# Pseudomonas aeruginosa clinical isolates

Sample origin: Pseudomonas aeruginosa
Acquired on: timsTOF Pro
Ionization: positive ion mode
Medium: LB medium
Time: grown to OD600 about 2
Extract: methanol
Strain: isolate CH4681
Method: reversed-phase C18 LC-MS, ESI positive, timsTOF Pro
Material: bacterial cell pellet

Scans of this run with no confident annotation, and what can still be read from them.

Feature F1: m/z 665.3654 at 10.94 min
70.0645|62 C4H8N+;
72.0801|71 C4H10N+;
84.0460|20;
86.0975|16;
98.0590|17;
211.1434|20 C11H19N2O2+;
229.1219|18 C15H17O2+;
230.1142|16 C9H16N3O4+;
245.1124|100 C10H17N2O5+;
377.1898|25 C14H27N5O7+•;
416.2447|17 C25H30N5O+;
424.8533|21;
425.2079|42 C24H29N2O5+;
474.2791|22
-> Best ion formula, uncertain: C35H49N6O7+. (p = 0.57)

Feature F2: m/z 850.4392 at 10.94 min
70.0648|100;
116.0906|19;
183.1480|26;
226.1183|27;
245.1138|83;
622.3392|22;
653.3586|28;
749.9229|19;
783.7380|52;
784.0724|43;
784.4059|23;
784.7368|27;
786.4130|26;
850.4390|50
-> Small ions: 70.0648 C4H8N+.

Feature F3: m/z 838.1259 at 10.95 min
70.0648|36 C4H8N+;
101.0706|6 C4H9N2O+;
120.0814|9 C8H10N+;
197.1281|6;
217.1334|7;
226.1190|7 C10H16N3O3+;
245.1134|100 C10H17N2O5+;
246.1183|9;
340.1618|8;
583.3212|16;
653.3572|16;
654.3624|8;
827.4236|7;
838.1254|10 precursor
-> Best ion formula, uncertain: C24H39N7O18P3S+. This scan alone may not settle the call. (p = 0.73)

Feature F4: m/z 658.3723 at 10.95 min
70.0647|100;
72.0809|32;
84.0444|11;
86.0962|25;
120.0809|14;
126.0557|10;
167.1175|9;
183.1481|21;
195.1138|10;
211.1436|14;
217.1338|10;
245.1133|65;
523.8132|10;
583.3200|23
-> Small ions: 167.1175 C9H15N2O+, 120.0809 C8H10N+, 86.0962 C5H12N+, 84.0444 C4H6NO+, 72.0809 C4H10N+, 70.0647 C4H8N+.

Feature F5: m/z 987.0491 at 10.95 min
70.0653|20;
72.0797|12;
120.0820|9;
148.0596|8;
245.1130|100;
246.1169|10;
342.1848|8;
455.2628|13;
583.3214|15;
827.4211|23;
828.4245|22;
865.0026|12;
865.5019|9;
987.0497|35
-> Small ions: 70.0653 C4H8N+.

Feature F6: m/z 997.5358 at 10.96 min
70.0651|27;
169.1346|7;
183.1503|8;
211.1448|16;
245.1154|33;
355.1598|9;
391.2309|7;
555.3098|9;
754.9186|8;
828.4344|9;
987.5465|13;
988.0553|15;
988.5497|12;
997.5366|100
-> Small ions: 70.0651 C4H8N+.

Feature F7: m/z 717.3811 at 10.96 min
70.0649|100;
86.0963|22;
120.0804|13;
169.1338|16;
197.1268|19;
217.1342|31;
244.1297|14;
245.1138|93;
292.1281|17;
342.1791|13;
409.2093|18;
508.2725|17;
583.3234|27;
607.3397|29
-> Small ions: 169.1338 C9H17N2O+, 120.0804 C8H10N+, 86.0963 C5H12N+, 70.0649 C4H8N+.

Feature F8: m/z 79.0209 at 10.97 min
46.9945|14 CH3S+ loss of CH4O;
51.4755|7;
61.0102|9 C2H5S+ loss of H2O;
62.0177|10;
63.9977|100;
64.9675|5;
79.0205|31 precursor
-> [M+H]+ of C2H6OS, probably Dimethyl sulfoxide, C[S+](C)[O-]. (p = 0.78).
Structure candidates for C2H6OS [M+H]+, most likely first: 0.78 Dimethyl sulfoxide, C[S+](C)[O-]; 0.22 other

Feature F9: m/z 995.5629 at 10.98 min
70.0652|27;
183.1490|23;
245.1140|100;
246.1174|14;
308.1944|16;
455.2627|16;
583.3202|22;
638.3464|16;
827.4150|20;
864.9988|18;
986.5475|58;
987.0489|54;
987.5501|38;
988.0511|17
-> Small ions: 70.0652 C4H8N+.

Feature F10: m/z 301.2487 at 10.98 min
57.0708|3;
71.0859|3;
84.0808|100 C5H10N+;
85.0857|4;
85.1003|8 C6H13+;
86.0985|4;
95.0847|5 C7H11+;
129.1028|41 C6H13N2O+;
130.0863|52 C6H12NO2+;
147.1124|31 C6H15N2O2+;
155.1429|10 C10H19O+
-> Tentatively Lys-C10:0, CCCCCCCCCC(=O)NC(CCCCN)C(=O)O (C16H32N2O3, [M+H]+). Likely class: Carboxylic acids and derivatives. (p = 0.64).
Structure candidates for C16H32N2O3 [M+H]+, most likely first: 0.64 Lys-C10:0, CCCCCCCCCC(=O)NC(CCCCN)C(=O)O; 0.36 other

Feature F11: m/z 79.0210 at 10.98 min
46.9950|7 CH3S+ loss of CH4O;
48.9743|11 HOS+ loss of C2H6;
59.9770|5;
60.9751|5;
61.0112|21 C2H5S+ loss of H2O;
62.0161|6;
62.9894|15 CH3OS+ loss of CH4;
63.9976|100;
64.9742|5;
79.0215|44 precursor
-> [M+H]+ of C2H6OS, probably Dimethyl sulfoxide, C[S+](C)[O-]. (p = 0.78).
Structure candidates for C2H6OS [M+H]+, most likely first: 0.78 Dimethyl sulfoxide, C[S+](C)[O-]; 0.22 other

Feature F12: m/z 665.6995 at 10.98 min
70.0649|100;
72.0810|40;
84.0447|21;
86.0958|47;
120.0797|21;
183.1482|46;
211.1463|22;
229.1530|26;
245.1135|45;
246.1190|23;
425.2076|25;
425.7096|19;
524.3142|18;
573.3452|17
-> Small ions: 84.0447 C4H6NO+, 72.0810 C4H10N+, 70.0649 C4H8N+.

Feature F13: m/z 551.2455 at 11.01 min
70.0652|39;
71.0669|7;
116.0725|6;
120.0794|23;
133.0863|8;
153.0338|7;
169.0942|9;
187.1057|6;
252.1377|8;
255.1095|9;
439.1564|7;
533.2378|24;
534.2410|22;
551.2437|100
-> Small ions: 133.0863 C6H13O3+, 70.0652 C4H8N+.

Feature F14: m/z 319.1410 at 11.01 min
71.0682|12;
81.0443|71 C4H5N2+;
91.0283|13 C5H3N2+;
108.0567|26 C7H8O+•;
118.0399|27 C6H4N3+;
121.1016|12 C9H13+;
146.0340|100 C7H4N3O+;
154.1060|12;
164.0459|20 C7H6N3O2+;
231.1225|46;
232.1253|16;
254.0772|13;
277.1303|65 C13H17N4O3+ loss of C2H2O;
319.1387|24 precursor
-> The ion is C15H19N4O4+. Likely class: Carboxylic acids and derivatives. This scan alone may not settle the call. (p = 0.92)

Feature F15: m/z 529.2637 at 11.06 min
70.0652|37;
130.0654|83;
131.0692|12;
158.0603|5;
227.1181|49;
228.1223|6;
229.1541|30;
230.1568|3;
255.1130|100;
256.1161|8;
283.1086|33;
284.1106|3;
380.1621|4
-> Small ions: 130.0654 C9H8N+, 70.0652 C4H8N+.

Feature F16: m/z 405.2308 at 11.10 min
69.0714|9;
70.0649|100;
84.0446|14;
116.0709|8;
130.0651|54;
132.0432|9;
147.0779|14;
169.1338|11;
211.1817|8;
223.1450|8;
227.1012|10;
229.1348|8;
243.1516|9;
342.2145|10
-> Small ions: 169.1338 C9H17N2O+, 130.0651 C9H8N+, 116.0709 C5H10NO2+, 84.0446 C4H6NO+, 70.0649 C4H8N+.

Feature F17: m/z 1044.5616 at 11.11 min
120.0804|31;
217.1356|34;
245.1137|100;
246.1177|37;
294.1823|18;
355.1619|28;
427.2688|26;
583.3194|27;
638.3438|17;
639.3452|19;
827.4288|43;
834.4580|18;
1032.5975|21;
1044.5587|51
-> Small ions: 120.0804 C8H10N+.

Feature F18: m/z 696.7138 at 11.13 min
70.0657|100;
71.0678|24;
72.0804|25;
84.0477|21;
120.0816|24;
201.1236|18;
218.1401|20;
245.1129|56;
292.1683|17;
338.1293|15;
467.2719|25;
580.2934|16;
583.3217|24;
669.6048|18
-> Small ions: 72.0804 C4H10N+.

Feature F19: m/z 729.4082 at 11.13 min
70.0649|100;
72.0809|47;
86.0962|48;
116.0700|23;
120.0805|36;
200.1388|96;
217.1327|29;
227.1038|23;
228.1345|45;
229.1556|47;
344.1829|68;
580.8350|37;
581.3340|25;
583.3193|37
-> Small ions: 120.0805 C8H10N+, 86.0962 C5H12N+, 72.0809 C4H10N+, 70.0649 C4H8N+.

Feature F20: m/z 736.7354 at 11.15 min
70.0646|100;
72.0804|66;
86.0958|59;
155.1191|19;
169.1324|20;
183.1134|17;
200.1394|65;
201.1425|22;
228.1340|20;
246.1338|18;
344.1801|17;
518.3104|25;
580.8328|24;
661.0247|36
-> Small ions: 72.0804 C4H10N+, 70.0646 C4H8N+.

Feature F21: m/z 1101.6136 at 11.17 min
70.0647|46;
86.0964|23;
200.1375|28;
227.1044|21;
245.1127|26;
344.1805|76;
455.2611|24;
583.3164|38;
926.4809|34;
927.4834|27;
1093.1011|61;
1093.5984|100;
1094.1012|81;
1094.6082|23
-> Small ions: 86.0964 C5H12N+, 70.0647 C4H8N+.

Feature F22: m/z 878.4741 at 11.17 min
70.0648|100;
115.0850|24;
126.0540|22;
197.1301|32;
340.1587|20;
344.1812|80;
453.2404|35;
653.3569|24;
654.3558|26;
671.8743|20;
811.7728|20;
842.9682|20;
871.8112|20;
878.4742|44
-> Small ions: 70.0648 C4H8N+.

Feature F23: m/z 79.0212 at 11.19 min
46.9939|5;
60.9739|3;
61.0105|11 C2H5S+ loss of H2O;
62.0180|12;
63.9975|100;
79.0209|54 precursor
-> [M+H]+ of C2H6OS, probably Dimethyl sulfoxide, C[S+](C)[O-]. (p = 0.78).
Structure candidates for C2H6OS [M+H]+, most likely first: 0.78 Dimethyl sulfoxide, C[S+](C)[O-]; 0.22 other

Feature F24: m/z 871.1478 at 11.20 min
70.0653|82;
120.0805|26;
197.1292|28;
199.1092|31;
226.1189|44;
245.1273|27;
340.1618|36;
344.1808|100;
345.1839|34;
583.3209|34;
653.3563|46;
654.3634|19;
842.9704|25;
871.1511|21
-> Small ions: 120.0805 C8H10N+, 70.0653 C4H8N+.

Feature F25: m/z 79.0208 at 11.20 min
46.9938|12;
48.9735|6 HOS+ loss of C2H6;
61.0108|22 C2H5S+ loss of H2O;
62.0158|4;
62.9891|8 CH3OS+ loss of CH4;
63.9974|100;
65.4779|7;
71.4874|5;
72.9901|7;
79.0209|63 precursor
-> [M+H]+ of C2H6OS, probably Dimethyl sulfoxide, C[S+](C)[O-]. (p = 0.78).
Structure candidates for C2H6OS [M+H]+, most likely first: 0.78 Dimethyl sulfoxide, C[S+](C)[O-]; 0.22 other

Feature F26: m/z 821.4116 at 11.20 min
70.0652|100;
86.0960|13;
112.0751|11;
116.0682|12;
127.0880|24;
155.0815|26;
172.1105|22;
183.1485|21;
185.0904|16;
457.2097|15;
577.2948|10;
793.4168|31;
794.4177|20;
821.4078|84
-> Mass differences fit CO to 793.4168. Small ions: 155.0815 C7H11N2O2+, 86.0960 C5H12N+, 70.0652 C4H8N+.

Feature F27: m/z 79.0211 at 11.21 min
46.9943|9 CH3S+ loss of CH4O;
61.0105|15 C2H5S+ loss of H2O;
62.0184|9;
62.9891|13 CH3OS+ loss of CH4;
63.9974|100;
79.0210|64 precursor
-> [M+H]+ of C2H6OS, probably Dimethyl sulfoxide, C[S+](C)[O-]. (p = 0.78).
Structure candidates for C2H6OS [M+H]+, most likely first: 0.78 Dimethyl sulfoxide, C[S+](C)[O-]; 0.22 other

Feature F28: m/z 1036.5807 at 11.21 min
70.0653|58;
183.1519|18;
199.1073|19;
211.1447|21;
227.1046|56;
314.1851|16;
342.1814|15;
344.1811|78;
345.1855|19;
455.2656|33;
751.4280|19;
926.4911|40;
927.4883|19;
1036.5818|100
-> Small ions: 70.0653 C4H8N+.

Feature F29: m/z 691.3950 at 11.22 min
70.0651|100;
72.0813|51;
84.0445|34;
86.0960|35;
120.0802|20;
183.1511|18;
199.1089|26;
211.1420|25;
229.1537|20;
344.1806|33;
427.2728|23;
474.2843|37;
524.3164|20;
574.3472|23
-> Small ions: 120.0802 C8H10N+, 86.0960 C5H12N+, 84.0445 C4H6NO+, 70.0651 C4H8N+.
